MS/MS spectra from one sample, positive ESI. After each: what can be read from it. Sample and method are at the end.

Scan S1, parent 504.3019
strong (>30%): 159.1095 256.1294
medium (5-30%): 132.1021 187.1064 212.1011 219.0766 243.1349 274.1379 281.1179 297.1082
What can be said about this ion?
By mass alone: 132.1021 C6H14NO2+. Retention time: 3.0 min.

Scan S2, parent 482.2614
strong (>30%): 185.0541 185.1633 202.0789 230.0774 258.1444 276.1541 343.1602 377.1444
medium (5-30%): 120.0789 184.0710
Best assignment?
Unassigned. Retention time: 2.9 min.

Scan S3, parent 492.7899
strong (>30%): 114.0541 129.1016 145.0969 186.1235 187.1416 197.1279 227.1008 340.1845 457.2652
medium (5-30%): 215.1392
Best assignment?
By mass alone: 114.0541 C5H8NO2+. Retention time: 3.0 min.

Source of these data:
Organism: Mus musculus
Mass spectrometer: impact
Run details: method: C18 RP-UHPLC, Bruker Maxis Impact, positive ESI; extract: methanol-water (1:1); health: healthy; material: caecum tissue
Project: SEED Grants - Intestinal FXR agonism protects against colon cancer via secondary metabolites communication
Tags: SEED Grants, Mouse, GNPS, Metabolomics
